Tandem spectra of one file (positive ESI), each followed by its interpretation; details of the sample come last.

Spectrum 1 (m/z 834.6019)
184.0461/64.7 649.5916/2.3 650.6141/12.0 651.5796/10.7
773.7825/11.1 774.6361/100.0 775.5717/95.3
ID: Tentative composition C48H85NO8P+. Much of the strong signal is not assigned to this ion. Observed at 1185 s.

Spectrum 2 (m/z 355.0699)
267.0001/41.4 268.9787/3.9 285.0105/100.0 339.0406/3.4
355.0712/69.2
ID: Reads as siloxane background ion. Observed at 1233 s.

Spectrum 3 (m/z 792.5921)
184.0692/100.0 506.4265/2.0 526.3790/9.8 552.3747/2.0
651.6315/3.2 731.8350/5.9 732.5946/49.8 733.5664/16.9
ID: Tentative composition C46H83NO7P+. Observed at 1192 s.

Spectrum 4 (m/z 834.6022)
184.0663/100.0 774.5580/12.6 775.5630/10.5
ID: Tentative composition C48H85NO8P+. A better scan would help confirm this. Observed at 1208 s.

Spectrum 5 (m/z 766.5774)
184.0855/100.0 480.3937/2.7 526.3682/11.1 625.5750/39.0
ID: Tentative composition C44H81NO7P+. A better scan would help confirm this. Observed at 1175 s.
Fragment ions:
- m/z 526.3682 C29H53NO5P+

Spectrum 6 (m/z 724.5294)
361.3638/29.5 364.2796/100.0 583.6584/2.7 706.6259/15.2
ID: Tentative composition C41H75NO7P+. A better scan would help confirm this. Observed at 1210 s.

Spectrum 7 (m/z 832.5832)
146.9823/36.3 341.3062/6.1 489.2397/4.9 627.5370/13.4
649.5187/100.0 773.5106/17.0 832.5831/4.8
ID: A weak lead: PC 38:4, C46H84NO8P, [M+Na]+. Observed at 1238 s.
Fragment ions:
- m/z 146.9823 C2H5NaO4P+
- m/z 341.3062 C21H41O3+
- m/z 489.2397 C25H39NaO6P+
- m/z 627.5370 C41H71O4+
- m/z 773.5106 C43H75NaO8P+
- m/z 832.5831 C46H84NNaO8P+ (precursor)

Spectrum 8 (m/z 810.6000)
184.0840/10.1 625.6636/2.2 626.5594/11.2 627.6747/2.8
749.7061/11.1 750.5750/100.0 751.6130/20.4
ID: Tentative composition C46H85NO8P+. A better scan would help confirm this. Observed at 1252 s.

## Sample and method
Mass spectrometer: LTQ Velos ETD
Method: LC-MS/MS lipidomics positive mode
Run type: pooled QC
Study: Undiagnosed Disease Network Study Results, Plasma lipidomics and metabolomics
